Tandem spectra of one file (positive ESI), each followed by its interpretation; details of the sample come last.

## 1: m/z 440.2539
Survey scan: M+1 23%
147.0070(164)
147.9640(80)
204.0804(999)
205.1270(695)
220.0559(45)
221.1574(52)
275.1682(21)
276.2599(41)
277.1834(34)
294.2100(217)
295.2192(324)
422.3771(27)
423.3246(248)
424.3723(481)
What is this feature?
Tentative composition C25H34N3O4+. A better scan would help confirm this. Elutes at 2478 s. Energy setting: 35.

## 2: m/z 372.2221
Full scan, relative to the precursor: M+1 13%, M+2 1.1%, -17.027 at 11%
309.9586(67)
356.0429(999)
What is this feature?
Likely siloxane background ion. A better scan would help confirm this. Elutes at 2533 s. Energy setting: 35.

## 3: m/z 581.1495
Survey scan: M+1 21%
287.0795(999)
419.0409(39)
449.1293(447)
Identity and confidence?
The ion is C26H29O15+. A better scan would help confirm this. Some main peaks are unassigned, so the spectrum may be mixed. Elutes at 2588 s. Energy setting: 35.

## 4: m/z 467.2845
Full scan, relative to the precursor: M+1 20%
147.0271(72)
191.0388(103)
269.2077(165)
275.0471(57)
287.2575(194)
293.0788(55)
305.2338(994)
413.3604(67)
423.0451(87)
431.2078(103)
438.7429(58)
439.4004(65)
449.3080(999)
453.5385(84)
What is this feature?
Tentative composition C22H43O10+. Elutes at 2618 s. Energy setting: 35.

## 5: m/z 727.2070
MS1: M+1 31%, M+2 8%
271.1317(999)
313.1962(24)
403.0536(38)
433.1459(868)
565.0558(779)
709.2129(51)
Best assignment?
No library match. Candidate ion formulas, none certain: C24H43N2O21S+, score 0.74. Elutes at 2575 s. Energy setting: 35.

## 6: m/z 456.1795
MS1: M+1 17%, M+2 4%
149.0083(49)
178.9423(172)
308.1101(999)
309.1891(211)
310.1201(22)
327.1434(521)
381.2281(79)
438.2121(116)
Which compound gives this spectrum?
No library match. Candidate ion formulas, none certain: C20H30N3O7S+, score 0.35. Elutes at 2580 s. Energy setting: 35.

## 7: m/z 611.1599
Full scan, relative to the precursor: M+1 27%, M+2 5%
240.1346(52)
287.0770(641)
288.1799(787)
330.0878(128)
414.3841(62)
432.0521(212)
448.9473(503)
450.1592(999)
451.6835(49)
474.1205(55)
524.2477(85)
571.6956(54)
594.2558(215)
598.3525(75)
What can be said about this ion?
Tentative composition C27H31O16+. A better scan would help confirm this. Some main peaks are unassigned, so the spectrum may be mixed. Elutes at 2517 s. Energy setting: 35.

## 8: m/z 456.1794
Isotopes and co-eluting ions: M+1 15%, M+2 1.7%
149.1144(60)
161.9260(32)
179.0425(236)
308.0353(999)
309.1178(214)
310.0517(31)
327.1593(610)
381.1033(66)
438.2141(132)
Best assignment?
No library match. Candidate ion formulas, none certain: C20H30N3O7S+, score 0.12. Elutes at 2582 s. Energy setting: 35.

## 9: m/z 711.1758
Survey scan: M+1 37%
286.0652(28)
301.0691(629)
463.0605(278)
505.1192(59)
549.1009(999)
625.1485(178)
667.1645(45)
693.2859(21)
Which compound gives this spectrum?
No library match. Candidate ion formulas, none certain: C25H36N4O18P+, score 0.09. Elutes at 2541 s. Energy setting: 35.

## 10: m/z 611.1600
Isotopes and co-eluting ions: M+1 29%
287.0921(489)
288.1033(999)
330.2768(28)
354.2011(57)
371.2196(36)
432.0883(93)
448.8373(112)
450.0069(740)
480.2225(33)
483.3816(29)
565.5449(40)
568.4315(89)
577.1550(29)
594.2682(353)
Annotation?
Tentative composition C27H31O16+. Elutes at 2519 s. Energy setting: 35.

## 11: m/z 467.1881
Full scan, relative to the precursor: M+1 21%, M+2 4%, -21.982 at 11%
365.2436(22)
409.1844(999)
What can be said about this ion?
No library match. Candidate ion formulas, none certain: C21H32NaO10+, score 0.37; C27H31O5S+, score 0.25. Elutes at 2386 s. Energy setting: 35.

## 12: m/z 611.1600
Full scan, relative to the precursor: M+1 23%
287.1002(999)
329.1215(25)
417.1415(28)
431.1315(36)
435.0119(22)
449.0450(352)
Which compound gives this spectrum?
The ion is C27H31O16+. A better scan would help confirm this. Some main peaks are unassigned, so the spectrum may be mixed. Elutes at 2513 s. Energy setting: 35.

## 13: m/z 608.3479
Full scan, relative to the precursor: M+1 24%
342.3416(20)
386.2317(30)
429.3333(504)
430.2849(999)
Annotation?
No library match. Formula: undetermined. Elutes at 2392 s. Energy setting: 35.

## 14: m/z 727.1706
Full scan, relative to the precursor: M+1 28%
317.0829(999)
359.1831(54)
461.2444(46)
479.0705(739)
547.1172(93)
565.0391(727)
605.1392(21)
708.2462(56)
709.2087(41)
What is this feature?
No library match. Candidate ion formulas, none certain: C25H36N4O19P+, score 0.26. Elutes at 2379 s. Energy setting: 35.

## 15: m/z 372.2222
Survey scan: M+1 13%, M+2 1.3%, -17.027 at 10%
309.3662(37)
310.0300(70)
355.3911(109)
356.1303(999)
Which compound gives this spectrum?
Likely siloxane background ion. A better scan would help confirm this. Elutes at 2531 s. Energy setting: 35.

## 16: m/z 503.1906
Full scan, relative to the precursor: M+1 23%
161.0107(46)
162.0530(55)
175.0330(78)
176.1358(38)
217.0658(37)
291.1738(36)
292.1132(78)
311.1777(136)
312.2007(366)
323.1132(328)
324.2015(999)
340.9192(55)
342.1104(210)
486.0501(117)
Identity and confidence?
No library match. Candidate ion formulas, none certain: C25H29F2N4O3S+, score 0.23. Elutes at 2594 s. Energy setting: 35.

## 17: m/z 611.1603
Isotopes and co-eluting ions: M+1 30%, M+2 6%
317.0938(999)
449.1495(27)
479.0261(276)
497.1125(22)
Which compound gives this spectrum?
Tentative composition C27H31O16+. A better scan would help confirm this. Elutes at 2592 s. Energy setting: 35.

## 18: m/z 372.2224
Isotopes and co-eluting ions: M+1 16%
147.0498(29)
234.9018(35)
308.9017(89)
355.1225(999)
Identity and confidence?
Likely siloxane background ion. A better scan would help confirm this. Elutes at 2525 s. Energy setting: 35.

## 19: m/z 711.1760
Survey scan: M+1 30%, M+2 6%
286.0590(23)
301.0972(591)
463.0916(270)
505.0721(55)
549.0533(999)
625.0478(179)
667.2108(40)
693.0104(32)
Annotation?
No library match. Candidate ion formulas, none certain: C25H36N4O18P+, score 0.16. Elutes at 2542 s. Energy setting: 35.

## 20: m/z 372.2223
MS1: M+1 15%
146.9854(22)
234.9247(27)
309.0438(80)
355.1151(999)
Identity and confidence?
Likely siloxane background ion. A better scan would help confirm this. Elutes at 2527 s. Energy setting: 35.

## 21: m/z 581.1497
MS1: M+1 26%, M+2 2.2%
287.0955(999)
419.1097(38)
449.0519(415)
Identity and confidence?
The ion is C26H29O15+. A better scan would help confirm this. Elutes at 2592 s. Energy setting: 35.

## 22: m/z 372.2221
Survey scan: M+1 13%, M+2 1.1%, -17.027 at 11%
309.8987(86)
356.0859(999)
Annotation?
Likely siloxane background ion. A better scan would help confirm this. Elutes at 2534 s. Energy setting: 35.

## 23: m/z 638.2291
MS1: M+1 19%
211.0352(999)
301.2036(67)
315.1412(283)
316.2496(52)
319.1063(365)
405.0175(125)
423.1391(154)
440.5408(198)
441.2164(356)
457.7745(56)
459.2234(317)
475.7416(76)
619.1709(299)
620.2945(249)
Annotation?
Tentative composition C26H40NO17+. A better scan would help confirm this. Some main peaks are unassigned, so the spectrum may be mixed. Elutes at 2639 s. Energy setting: 35.

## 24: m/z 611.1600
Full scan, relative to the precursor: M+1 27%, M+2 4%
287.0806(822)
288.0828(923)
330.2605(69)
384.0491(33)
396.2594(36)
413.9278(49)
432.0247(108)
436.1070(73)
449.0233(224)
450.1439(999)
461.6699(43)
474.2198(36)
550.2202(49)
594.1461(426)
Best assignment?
Tentative composition C32H27N4O7S+. Elutes at 2516 s. Energy setting: 35.
Chance of each structure for C32H26N4O7S [M+H]+: COc1ccc(NC(=O)c2cc3ccccc3c(N=Nc3cc(C(=O)Nc4ccc(S(=O)(=O)O)cc4)ccc3C)c2O)cc1 (0.38); not listed (0.62)
Peak assignments: 450.1439 C27H20N3O4+; 288.0828 C10H14N3O7+

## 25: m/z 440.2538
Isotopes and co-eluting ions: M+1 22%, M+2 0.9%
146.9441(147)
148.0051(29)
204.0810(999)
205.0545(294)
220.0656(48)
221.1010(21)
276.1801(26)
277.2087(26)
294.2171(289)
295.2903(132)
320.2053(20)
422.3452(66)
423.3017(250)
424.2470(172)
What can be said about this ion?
Tentative composition C25H34N3O4+. A better scan would help confirm this. Elutes at 2477 s. Energy setting: 35.
Peak assignments: 294.2171 C16H28N3O2+; 204.0810 C15H10N+

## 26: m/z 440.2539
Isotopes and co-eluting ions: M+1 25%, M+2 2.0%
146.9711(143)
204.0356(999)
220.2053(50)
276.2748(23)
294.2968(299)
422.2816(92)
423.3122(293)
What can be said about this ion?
Tentative composition C25H34N3O4+. A better scan would help confirm this. Some main peaks are unassigned, so the spectrum may be mixed. Elutes at 2471 s. Energy setting: 35.

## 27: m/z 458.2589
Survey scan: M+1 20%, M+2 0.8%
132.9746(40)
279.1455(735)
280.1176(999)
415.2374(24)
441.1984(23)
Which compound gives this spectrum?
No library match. Candidate ion formulas, none certain: C23H40NO6S+, score 0.09. Elutes at 2472 s. Energy setting: 35.

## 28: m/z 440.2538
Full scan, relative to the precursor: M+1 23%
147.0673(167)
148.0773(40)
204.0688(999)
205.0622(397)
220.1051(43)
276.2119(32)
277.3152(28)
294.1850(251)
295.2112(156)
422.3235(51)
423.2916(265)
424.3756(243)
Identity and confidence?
Tentative composition C25H34N3O4+. A better scan would help confirm this. Elutes at 2480 s. Energy setting: 35.
Peak assignments: 294.1850 C20H24NO+; 204.0688 C14H8N2+•; 147.0673 C9H9NO+•

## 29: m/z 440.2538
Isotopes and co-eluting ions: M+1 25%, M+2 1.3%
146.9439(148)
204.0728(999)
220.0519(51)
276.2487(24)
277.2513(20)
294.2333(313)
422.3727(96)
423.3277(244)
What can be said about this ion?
Tentative composition C25H34N3O4+. A better scan would help confirm this. Some main peaks are unassigned, so the spectrum may be mixed. Elutes at 2473 s. Energy setting: 35.

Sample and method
Listed for the study as a whole: Petroselinum crispum, blank sample
Instrument: LTQ-FT (Thermo Fisher Scientific)
This injection: tissue: shoot; organism: Petroselinum crispum; treatment: greenhouse grown
Data set: LC-MS analysis of parsley
Accession: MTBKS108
